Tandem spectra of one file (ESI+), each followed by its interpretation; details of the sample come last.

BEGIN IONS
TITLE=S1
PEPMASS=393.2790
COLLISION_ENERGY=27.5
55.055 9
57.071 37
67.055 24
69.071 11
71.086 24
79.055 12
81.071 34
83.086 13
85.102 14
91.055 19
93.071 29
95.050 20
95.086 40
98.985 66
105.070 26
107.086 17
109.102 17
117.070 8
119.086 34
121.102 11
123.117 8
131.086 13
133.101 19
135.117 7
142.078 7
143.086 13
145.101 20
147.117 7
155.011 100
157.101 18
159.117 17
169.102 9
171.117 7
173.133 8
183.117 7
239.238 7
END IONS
Fragments with one fitting formula: 173.133 C13H17+, 171.117 C13H15+, 169.102 C13H13+, 159.117 C12H15+, 157.101 C12H13+, 147.117 C11H15+, 145.101 C11H13+, 143.086 C11H11+, 135.117 C10H15+, 133.101 C10H13+, 131.086 C10H11+, 123.117 C9H15+, 121.102 C9H13+, 119.086 C9H11+, 117.070 C9H9+, 109.102 C8H13+, 107.086 C8H11+, 105.070 C8H9+, 95.086 C7H11+, 95.050 C6H7O+, 93.071 C7H9+.

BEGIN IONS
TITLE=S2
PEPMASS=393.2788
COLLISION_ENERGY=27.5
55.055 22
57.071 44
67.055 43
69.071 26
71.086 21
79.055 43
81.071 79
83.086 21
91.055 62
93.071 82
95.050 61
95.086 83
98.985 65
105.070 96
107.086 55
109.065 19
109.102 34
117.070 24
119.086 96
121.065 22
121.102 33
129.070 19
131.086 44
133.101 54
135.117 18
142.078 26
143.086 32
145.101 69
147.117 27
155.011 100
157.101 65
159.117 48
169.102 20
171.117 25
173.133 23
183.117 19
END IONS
Fragments with one fitting formula: 173.133 C13H17+, 171.117 C13H15+, 169.102 C13H13+, 159.117 C12H15+, 157.101 C12H13+, 147.117 C11H15+, 145.101 C11H13+, 143.086 C11H11+, 135.117 C10H15+, 133.101 C10H13+, 131.086 C10H11+, 129.070 C10H9+, 121.102 C9H13+, 121.065 C8H9O+, 119.086 C9H11+, 117.070 C9H9+, 109.102 C8H13+, 109.065 C7H9O+, 107.086 C8H11+, 105.070 C8H9+, 95.086 C7H11+, 91.055 C7H7+. Possible markers: 91.055 (benzyl or tropylium).

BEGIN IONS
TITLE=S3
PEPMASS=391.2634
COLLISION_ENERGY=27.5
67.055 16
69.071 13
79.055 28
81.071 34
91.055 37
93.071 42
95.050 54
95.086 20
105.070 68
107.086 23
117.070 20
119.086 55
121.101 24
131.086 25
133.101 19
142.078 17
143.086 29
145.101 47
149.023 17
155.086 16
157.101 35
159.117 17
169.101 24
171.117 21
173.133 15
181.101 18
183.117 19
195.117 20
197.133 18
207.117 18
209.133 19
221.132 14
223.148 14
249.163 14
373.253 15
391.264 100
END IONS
Best ion formula, uncertain: C27H35O2+. Estimated probability 0.81.
Annotated peaks: 391.264 precursor; 373.253 C27H33O+ (H2O lost); 249.163 C19H21+; 223.148 C17H19+; 221.132 C17H17+; 209.133 C16H17+; 207.117 C16H15+; 197.133 C15H17+; 195.117 C15H15+; 183.117 C14H15+; 181.101 C14H13+; 173.133 C13H17+; 171.117 C13H15+; 169.101 C13H13+; 159.117 C12H15+; 157.101 C12H13+; 155.086 C12H11+; 145.101 C11H13+; 143.086 C11H11+; 142.078 C11H10+•; 133.101 C10H13+; 131.086 C10H11+; 121.101 C9H13+; 119.086 C9H11+; 117.070 C9H9+; 107.086 C8H11+; 105.070 C8H9+; 95.086 C7H11+; 95.050 C6H7O+; 93.071 C7H9+; 91.055 C7H7+; 81.071 C6H9+; 79.055 C6H7+; 69.071 C5H9+; 67.055 C5H7+

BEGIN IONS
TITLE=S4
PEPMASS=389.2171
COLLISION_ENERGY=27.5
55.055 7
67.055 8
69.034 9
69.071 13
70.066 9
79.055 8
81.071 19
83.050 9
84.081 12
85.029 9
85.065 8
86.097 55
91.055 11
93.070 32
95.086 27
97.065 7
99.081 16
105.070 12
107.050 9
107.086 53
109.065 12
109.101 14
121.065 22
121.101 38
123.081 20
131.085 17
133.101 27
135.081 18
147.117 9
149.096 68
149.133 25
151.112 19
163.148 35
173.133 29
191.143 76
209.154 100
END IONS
Losses from the precursor: C6H12O6 to 209.154. Fragments with one fitting formula: 173.133 C13H17+, 163.148 C12H19+, 151.112 C10H15O+, 149.133 C11H17+, 149.096 C10H13O+, 147.117 C11H15+, 135.081 C9H11O+, 133.101 C10H13+, 123.081 C8H11O+, 121.101 C9H13+, 121.065 C8H9O+, 109.101 C8H13+, 109.065 C7H9O+, 107.086 C8H11+, 107.050 C7H7O+, 105.070 C8H9+, 99.081 C6H11O+, 97.065 C6H9O+, 95.086 C7H11+, 93.070 C7H9+, 91.055 C7H7+, 85.065 C5H9O+, 85.029 C4H5O2+, 84.081 C5H10N+, 79.055 C6H7+.

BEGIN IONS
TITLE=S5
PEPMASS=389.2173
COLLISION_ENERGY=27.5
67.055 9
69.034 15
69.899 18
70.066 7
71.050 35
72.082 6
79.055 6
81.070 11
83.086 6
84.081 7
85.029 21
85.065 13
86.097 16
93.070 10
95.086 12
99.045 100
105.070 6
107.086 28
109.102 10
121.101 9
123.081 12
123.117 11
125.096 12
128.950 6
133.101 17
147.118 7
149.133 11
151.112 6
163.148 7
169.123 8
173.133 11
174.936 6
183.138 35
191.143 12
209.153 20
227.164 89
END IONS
Losses from the precursor: C6H10O5 to 227.164, C6H12O6 to 209.153. Fragments with one fitting formula: 173.133 C13H17+, 169.123 C10H17O2+, 163.148 C12H19+, 151.112 C10H15O+, 149.133 C11H17+, 133.101 C10H13+, 125.096 C8H13O+, 123.117 C9H15+, 123.081 C8H11O+, 121.101 C9H13+, 109.102 C8H13+, 107.086 C8H11+, 105.070 C8H9+, 99.045 C5H7O2+, 95.086 C7H11+, 93.070 C7H9+, 86.097 C5H12N+, 85.065 C5H9O+, 81.070 C6H9+. Possible markers: 86.097 (leucine or isoleucine immonium).

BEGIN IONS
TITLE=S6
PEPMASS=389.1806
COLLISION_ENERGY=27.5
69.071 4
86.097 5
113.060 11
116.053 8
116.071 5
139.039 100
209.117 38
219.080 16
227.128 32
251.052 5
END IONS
Ion C18H29O9+, likely [M+H]+ of C18H28O9; structure open. Estimated probability 0.79.
Annotated peaks: 227.128 C12H19O4+; 209.117 C12H17O3+; 139.039 C7H7O3+; 113.060 C6H9O2+; 69.071 C5H9+

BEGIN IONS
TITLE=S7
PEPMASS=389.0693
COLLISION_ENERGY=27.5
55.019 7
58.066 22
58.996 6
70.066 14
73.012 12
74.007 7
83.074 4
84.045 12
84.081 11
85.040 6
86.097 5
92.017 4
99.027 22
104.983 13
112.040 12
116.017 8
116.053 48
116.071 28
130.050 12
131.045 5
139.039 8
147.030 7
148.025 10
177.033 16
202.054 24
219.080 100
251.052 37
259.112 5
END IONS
Fragments with one fitting formula: 139.039 C7H7O3+, 130.050 C5H8NO3+, 116.071 C5H10NO2+, 112.040 C5H6NO2+, 84.045 C4H6NO+.

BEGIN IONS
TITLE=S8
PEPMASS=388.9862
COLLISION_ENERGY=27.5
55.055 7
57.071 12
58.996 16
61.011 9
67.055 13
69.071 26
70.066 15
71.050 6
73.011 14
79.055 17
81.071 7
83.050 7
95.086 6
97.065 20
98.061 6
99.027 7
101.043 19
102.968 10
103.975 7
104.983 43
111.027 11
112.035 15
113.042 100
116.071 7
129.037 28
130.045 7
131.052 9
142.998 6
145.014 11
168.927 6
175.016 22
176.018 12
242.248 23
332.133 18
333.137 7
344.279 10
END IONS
Fragments with one fitting formula: 142.998 C5H3O5+, 116.071 C5H10NO2+, 97.065 C6H9O+, 95.086 C7H11+, 71.050 C4H7O+, 70.066 C4H8N+.

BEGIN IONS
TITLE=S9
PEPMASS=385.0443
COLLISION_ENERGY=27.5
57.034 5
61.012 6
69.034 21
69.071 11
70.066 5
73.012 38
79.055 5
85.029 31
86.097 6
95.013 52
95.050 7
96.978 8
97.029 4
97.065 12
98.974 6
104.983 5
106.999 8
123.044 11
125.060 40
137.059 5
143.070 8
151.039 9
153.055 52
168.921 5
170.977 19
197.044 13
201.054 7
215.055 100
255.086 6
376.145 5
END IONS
Fragments with one fitting formula: 153.055 C8H9O3+, 151.039 C8H7O3+, 125.060 C7H9O2+, 123.044 C7H7O2+, 97.065 C6H9O+, 95.050 C6H7O+, 95.013 C5H3O2+, 79.055 C6H7+. Ranked ion formulas (unconfirmed): C12H19O10P2+, score 0.21.

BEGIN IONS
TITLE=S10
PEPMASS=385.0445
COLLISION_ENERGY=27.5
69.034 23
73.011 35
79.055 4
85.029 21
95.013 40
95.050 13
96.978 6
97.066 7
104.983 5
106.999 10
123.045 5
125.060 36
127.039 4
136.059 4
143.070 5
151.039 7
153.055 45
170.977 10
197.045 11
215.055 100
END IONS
Fragments with one fitting formula: 153.055 C8H9O3+, 151.039 C8H7O3+, 125.060 C7H9O2+, 95.050 C6H7O+, 95.013 C5H3O2+.

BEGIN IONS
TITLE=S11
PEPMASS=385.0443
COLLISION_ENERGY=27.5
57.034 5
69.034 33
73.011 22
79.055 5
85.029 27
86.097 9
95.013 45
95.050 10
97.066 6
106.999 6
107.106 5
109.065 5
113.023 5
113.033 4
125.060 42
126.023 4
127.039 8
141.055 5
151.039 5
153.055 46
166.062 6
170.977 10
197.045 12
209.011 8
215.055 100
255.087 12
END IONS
Fragments with one fitting formula: 153.055 C8H9O3+, 127.039 C6H7O3+, 125.060 C7H9O2+, 95.050 C6H7O+, 95.013 C5H3O2+, 85.029 C4H5O2+.

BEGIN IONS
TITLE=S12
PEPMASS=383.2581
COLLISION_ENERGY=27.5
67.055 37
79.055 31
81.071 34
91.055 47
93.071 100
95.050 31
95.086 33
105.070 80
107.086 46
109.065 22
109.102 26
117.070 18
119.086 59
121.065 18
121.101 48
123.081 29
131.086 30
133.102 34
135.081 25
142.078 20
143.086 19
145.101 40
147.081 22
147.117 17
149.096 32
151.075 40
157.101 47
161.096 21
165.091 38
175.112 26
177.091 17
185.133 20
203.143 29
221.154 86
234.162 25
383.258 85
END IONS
Ion C25H35O3+, likely [M+H]+ of C25H34O3; structure open. Estimated probability 0.74.
Annotated peaks: 383.258 precursor; 234.162 C15H22O2+•; 221.154 C14H21O2+; 203.143 C14H19O+; 185.133 C14H17+; 177.091 C11H13O2+; 175.112 C12H15O+; 165.091 C10H13O2+; 161.096 C11H13O+; 157.101 C12H13+; 151.075 C9H11O2+; 149.096 C10H13O+; 147.117 C11H15+; 147.081 C10H11O+; 145.101 C11H13+; 143.086 C11H11+; 142.078 C11H10+•; 135.081 C9H11O+; 133.102 C10H13+; 131.086 C10H11+; 123.081 C8H11O+; 121.101 C9H13+; 121.065 C8H9O+; 119.086 C9H11+; 117.070 C9H9+; 109.102 C8H13+; 109.065 C7H9O+; 107.086 C8H11+; 105.070 C8H9+; 95.086 C7H11+; 95.050 C6H7O+; 93.071 C7H9+; 91.055 C7H7+; 81.071 C6H9+; 79.055 C6H7+; 67.055 C5H7+
Ranked candidates for C25H34O3 [M+H]+: 5,6-epoxy-3-hydroxy-5,6-dihydro-12'-apo-beta-caroten-12'-al, CC(C=O)=CC=CC=C(C)C=CC=C(C)C=CC12OC1(C)CC(O)CC2(C)C: 0.25; CC(C=O)=CC=CC=C(C)C=CC=C(C)C=C=C1C(C)(C)CC(O)CC1(C)O: 0.04; CC(C=CC=C(C)C=CC1=C(C)C(=O)C(O)CC1(C)C)=CC=CC=C(C)CO (in silico): 0.03; not listed: 0.68

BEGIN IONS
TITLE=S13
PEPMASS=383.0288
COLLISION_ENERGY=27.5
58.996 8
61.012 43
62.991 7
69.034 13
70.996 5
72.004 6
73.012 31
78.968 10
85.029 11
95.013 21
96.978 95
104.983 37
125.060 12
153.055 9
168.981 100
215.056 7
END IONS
Fragments with one fitting formula: 153.055 C8H9O3+, 125.060 C7H9O2+, 95.013 C5H3O2+.

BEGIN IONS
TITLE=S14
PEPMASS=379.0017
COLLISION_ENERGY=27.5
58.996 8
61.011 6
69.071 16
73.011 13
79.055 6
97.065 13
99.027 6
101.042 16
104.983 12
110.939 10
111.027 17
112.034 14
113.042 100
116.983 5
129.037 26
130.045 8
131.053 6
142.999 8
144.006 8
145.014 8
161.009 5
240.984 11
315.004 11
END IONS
Fragments with one fitting formula: 97.065 C6H9O+. Ranked ion formulas (unconfirmed): C10H11N4O8S2+, score 0.11.

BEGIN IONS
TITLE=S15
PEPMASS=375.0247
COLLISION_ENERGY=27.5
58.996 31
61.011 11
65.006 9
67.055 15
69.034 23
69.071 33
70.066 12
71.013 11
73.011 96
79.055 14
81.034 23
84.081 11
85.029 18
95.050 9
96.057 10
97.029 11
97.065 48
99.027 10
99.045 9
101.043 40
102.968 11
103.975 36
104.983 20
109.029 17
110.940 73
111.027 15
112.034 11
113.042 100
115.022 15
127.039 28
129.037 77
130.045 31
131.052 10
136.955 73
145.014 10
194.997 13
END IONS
Fragments with one fitting formula: 127.039 C6H7O3+, 109.029 C6H5O2+, 99.045 C5H7O2+, 97.065 C6H9O+, 97.029 C5H5O2+.

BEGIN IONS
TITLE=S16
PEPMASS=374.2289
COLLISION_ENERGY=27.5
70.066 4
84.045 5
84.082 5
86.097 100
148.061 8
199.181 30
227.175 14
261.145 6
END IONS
[M+H]+ of C17H31N3O6; a weak lead is Ile-Ile-Glu, CCC(C)C(N)C(=O)NC(C(=O)NC(CCC(=O)O)C(=O)O)C(C)CC or something close to it. Estimated probability 0.51.
Annotated peaks: 261.145 C11H21N2O5+; 227.175 C12H23N2O2+; 199.181 C11H23N2O+; 148.061 C5H10NO4+; 86.097 C5H12N+; 84.082 C5H10N+; 84.045 C4H6NO+; 70.066 C4H8N+
Ranked candidates for C17H31N3O6 [M+H]+: Ile-Ile-Glu, CCC(C)C(N)C(=O)NC(C(=O)NC(CCC(=O)O)C(=O)O)C(C)CC: 0.17; Leu-Leu-Glu, CC(C)CC(N)C(=O)NC(CC(C)C)C(=O)NC(CCC(=O)O)C(=O)O: 0.10; Ile-Leu-Glu, CCC(C)C(N)C(=O)NC(CC(C)C)C(=O)NC(CCC(=O)O)C(=O)O: 0.07; Leu-Ile-Glu, CCC(C)C(NC(=O)C(N)CC(C)C)C(=O)NC(CCC(=O)O)C(=O)O: 0.05; not listed: 0.61

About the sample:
Organism listed for the study: Allium macrostemon
Instrument: Q Exactive
Study: Reference metabolome of Allium macrostemon, several tissues, redundant spectra removed
